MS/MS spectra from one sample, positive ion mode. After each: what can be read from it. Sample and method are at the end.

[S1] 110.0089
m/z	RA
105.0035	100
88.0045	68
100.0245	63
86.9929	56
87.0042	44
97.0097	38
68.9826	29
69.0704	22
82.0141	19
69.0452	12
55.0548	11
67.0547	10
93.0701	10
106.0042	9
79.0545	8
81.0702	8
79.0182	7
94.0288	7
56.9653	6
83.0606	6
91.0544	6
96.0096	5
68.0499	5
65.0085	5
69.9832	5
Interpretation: Likely magnesium adduct ion: MgC3H4NO2+. Retention 2.8 min.

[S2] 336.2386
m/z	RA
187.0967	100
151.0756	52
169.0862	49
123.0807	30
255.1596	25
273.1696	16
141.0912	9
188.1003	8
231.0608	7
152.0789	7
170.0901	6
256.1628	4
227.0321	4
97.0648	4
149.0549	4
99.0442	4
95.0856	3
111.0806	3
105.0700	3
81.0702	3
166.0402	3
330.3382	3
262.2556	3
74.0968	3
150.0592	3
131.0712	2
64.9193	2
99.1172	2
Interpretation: Likely formula C16H30O6 ([M+NH4]+, ion C16H34NO6+). Retention 2.9 min.
Peak assignments: m/z 123.0807 C8H11O+ | m/z 141.0912 C8H13O2+ (C8H21NO4 lost) | m/z 151.0756 C9H11O2+ (C7H23NO4 lost) | m/z 169.0862 C9H13O3+ (C7H21NO3 lost) | m/z 255.1596 C14H23O4+ (C2H11NO2 lost) | m/z 273.1696 C14H25O5+ (C2H9NO lost)

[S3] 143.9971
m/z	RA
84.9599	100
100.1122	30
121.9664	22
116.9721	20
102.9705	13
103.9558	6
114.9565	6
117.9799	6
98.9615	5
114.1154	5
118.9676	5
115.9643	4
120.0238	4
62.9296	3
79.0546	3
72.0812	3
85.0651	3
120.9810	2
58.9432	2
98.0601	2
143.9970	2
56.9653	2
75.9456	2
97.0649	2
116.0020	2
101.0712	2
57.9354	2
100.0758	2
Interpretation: Likely inorganic or metal-containing ion. Retention 2.8 min.

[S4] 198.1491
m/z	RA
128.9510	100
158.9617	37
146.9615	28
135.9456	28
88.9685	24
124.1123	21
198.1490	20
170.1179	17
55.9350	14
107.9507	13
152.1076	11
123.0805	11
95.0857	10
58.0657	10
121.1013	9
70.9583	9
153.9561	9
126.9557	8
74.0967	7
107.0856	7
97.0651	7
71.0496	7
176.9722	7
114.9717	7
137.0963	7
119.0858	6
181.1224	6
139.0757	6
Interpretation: Best ion formula, uncertain: C11H20NO2+. Some main peaks are unassigned, so the spectrum may be mixed. Retention 2.8 min.

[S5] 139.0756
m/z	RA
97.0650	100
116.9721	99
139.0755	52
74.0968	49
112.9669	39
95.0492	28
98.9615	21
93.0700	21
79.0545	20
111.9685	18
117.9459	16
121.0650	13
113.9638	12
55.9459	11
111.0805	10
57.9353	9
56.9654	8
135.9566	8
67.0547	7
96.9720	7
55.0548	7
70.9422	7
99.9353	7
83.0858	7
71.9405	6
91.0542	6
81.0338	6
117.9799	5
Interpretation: Composition C8H11O2+; not identified further. Some main peaks are unassigned, so the spectrum may be mixed. Retention 3.0 min.

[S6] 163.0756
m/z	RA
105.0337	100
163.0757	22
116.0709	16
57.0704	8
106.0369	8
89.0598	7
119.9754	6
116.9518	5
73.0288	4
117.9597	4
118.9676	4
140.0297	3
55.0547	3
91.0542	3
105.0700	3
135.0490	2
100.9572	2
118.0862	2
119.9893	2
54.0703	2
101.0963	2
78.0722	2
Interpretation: Composition C10H11O2+; not identified further. This scan alone may not settle the call. Retention 3.0 min.
Peak assignments: m/z 73.0288 C3H5O2+ (C7H6 lost) | m/z 105.0337 C7H5O+ (C3H6O lost) | m/z 163.0757 precursor
Chance of each structure for C10H10O2 [M+H]+: Benzoylacetone, CC(=O)CC(=O)c1ccccc1 0.35 | Allyl benzoate, C=CCOC(=O)c1ccccc1 0.16 | other 0.49

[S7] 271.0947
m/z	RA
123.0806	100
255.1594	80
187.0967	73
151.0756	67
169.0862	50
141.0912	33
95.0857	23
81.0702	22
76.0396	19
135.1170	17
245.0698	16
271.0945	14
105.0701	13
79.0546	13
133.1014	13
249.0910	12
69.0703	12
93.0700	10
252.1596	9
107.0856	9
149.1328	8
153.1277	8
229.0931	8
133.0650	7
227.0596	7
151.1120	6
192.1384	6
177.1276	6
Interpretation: Best ion formula, uncertain: C14H16NaO4+. This ion alone may not settle the call. Retention 2.9 min.
Peak assignments: m/z 69.0703 C5H9+ | m/z 79.0546 C6H7+ (C8H9NaO4 lost) | m/z 81.0702 C6H9+ (C8H7NaO4 lost) | m/z 93.0700 C7H9+ (C7H7NaO4 lost) | m/z 95.0857 C7H11+ (C7H5NaO4 lost) | m/z 105.0701 C8H9+ (C6H7NaO4 lost) | m/z 107.0856 C8H11+ (C6H5NaO4 lost) | m/z 123.0806 C8H11O+ (C6H5NaO3 lost) | m/z 133.0650 C9H9O+ (C5H7NaO3 lost) | m/z 133.1014 C10H13+ (C4H3NaO4 lost) | m/z 135.1170 C10H15+ (C4HNaO4 lost) | m/z 141.0912 C8H13O2+ (C6H3NaO2 lost) | m/z 151.0756 C9H11O2+ (C5H5NaO2 lost) | m/z 151.1120 C10H15O+ (C4HNaO3 lost) | m/z 169.0862 C9H13O3+ (C5H3NaO lost) | m/z 271.0945 precursor

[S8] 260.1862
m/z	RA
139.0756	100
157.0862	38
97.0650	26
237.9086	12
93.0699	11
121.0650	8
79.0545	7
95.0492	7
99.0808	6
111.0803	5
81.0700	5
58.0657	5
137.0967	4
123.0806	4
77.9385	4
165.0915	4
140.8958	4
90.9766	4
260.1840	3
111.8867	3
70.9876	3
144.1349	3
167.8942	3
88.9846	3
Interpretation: Likely formula C13H22O4 ([M+NH4]+, ion C13H26NO4+). Retention 3.0 min.
Peak assignments: m/z 79.0545 C6H7+ (C7H19NO4 lost) | m/z 81.0700 C6H9+ (C7H17NO4 lost) | m/z 93.0699 C7H9+ (C6H17NO4 lost) | m/z 95.0492 C6H7O+ (C7H19NO3 lost) | m/z 97.0650 C6H9O+ (C7H17NO3 lost) | m/z 99.0808 C6H11O+ (C7H15NO3 lost) | m/z 111.0803 C7H11O+ (C6H15NO3 lost) | m/z 121.0650 C8H9O+ (C5H17NO3 lost) | m/z 139.0756 C8H11O2+ (C5H15NO2 lost) | m/z 157.0862 C8H13O3+ (C5H13NO lost) | m/z 260.1840 precursor

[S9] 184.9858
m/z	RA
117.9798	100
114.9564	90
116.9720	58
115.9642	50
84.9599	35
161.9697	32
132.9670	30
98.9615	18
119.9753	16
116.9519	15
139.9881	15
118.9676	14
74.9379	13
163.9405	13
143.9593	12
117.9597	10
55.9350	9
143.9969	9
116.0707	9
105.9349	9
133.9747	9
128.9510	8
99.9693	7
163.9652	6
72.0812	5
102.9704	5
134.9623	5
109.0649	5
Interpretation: Likely inorganic or metal-containing ion. Retention 3.0 min.

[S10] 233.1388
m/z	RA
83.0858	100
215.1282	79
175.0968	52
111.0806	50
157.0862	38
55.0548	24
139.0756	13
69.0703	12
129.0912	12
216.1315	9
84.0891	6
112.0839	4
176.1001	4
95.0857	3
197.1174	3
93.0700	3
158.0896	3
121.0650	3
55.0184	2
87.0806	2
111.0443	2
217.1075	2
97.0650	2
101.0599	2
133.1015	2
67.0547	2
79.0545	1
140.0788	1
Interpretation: Tentatively 8-(3-hydroxypropoxy)-8-oxooctanoic acid, O=C(O)CCCCCCC(=O)OCCCO or a related isomer (C11H20O5, [M+H]+). Retention 2.9 min.
Peak assignments: m/z 55.0548 C4H7+ (C7H14O5 lost) | m/z 69.0703 C5H9+ (C6H12O5 lost) | m/z 83.0858 C6H11+ (C5H10O5 lost) | m/z 111.0806 C7H11O+ (C4H10O4 lost) | m/z 129.0912 C7H13O2+ (C4H8O3 lost) | m/z 139.0756 C8H11O2+ (C3H10O3 lost) | m/z 157.0862 C8H13O3+ (C3H8O2 lost) | m/z 175.0968 C8H15O4+ (C3H6O lost) | m/z 215.1282 C11H19O4+ (H2O lost)
Chance of each structure for C11H20O5 [M+H]+: 8-(3-hydroxypropoxy)-8-oxooctanoic acid, O=C(O)CCCCCCC(=O)OCCCO 0.38 | CC(O)COC(=O)CCCCCCC(=O)O (in silico) 0.04 | other 0.58

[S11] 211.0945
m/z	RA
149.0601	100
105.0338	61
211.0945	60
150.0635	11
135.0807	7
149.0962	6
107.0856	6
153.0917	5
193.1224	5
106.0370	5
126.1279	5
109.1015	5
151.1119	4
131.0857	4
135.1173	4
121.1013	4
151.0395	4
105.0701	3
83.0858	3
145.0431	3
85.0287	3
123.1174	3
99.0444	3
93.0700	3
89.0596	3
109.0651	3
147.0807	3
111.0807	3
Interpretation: Composition C9H16NaO4+; not identified further. This ion alone may not settle the call. Retention 2.9 min.

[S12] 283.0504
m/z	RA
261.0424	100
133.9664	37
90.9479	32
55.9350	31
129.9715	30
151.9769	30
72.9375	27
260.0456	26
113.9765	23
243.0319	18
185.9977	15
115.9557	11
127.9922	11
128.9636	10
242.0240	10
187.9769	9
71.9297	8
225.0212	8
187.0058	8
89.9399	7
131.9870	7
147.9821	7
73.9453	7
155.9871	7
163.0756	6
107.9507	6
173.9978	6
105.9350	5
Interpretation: Likely inorganic or metal-containing ion. Retention 2.9 min.

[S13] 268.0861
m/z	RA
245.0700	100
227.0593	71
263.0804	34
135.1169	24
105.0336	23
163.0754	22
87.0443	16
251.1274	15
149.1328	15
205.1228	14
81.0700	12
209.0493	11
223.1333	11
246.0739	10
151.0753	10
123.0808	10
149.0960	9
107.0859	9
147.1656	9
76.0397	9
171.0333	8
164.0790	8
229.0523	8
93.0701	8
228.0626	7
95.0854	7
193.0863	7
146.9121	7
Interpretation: Low-mass fragments fit 149.0960 C10H13O+, 135.1169 C10H15+, 123.0808 C8H11O+, 107.0859 C8H11+, 95.0854 C7H11+, 93.0701 C7H9+, 87.0443 C4H7O2+, 81.0700 C6H9+, 76.0397 C2H6NO2+. No formula scored well. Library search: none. Retention 2.9 min.

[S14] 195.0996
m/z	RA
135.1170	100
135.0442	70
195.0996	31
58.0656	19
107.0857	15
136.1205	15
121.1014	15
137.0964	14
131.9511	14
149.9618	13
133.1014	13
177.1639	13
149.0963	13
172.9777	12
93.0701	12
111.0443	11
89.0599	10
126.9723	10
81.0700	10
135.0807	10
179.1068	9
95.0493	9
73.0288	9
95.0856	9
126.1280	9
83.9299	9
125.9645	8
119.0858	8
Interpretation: Best ion formula, uncertain: C9H16NaO3+. Some main peaks are unassigned, so the spectrum may be mixed. Retention 2.9 min.

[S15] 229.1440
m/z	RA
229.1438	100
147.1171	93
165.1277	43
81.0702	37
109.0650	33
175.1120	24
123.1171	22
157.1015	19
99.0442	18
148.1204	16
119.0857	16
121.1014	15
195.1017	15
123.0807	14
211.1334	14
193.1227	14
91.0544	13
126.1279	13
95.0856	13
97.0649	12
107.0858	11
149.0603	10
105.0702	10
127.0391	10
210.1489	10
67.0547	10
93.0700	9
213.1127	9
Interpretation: A weak lead: FA 12:2;O2, C12H20O4, [M+H]+. Retention 3.0 min.
Peak assignments: m/z 67.0547 C5H7+ (C7H14O4 lost) | m/z 81.0702 C6H9+ (C6H12O4 lost) | m/z 91.0544 C7H7+ (C5H14O4 lost) | m/z 93.0700 C7H9+ (C5H12O4 lost) | m/z 95.0856 C7H11+ (C5H10O4 lost) | m/z 97.0649 C6H9O+ (C6H12O3 lost) | m/z 99.0442 C5H7O2+ (C7H14O2 lost) | m/z 105.0702 C8H9+ (C4H12O4 lost) | m/z 107.0858 C8H11+ (C4H10O4 lost) | m/z 109.0650 C7H9O+ (C5H12O3 lost) | m/z 119.0857 C9H11+ (C3H10O4 lost) | m/z 121.1014 C9H13+ (C3H8O4 lost) | m/z 123.0807 C8H11O+ (C4H10O3 lost) | m/z 123.1171 C9H15+ (C3H6O4 lost) | m/z 127.0391 C6H7O3+ (C6H14O lost) | m/z 147.1171 C11H15+ (CH6O4 lost) | m/z 149.0603 C9H9O2+ (C3H12O2 lost) | m/z 157.1015 C12H13+ (H8O4 lost) | m/z 165.1277 C11H17O+ (CH2O2 + H2O lost) | m/z 175.1120 C12H15O+ (3 H2O lost) | m/z 193.1227 C12H17O2+ (2 H2O lost) | m/z 195.1017 C11H15O3+ (CH6O lost) | m/z 211.1334 C12H19O3+ (H2O lost) | m/z 213.1127 C11H17O4+ (CH4 lost) | m/z 229.1438 precursor

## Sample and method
Species: Mus musculus
Mass spectrometer: Q Exactive
Preparation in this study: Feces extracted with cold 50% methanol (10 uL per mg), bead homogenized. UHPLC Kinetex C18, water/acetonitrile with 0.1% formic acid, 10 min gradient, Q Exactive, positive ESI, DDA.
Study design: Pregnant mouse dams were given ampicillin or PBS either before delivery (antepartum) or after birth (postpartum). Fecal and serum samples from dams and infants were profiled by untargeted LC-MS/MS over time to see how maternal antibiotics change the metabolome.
Method: C18 positive mode DDA Q Exactive
Material: serum
Data set: Maternal Infant Mouse Antibiotics
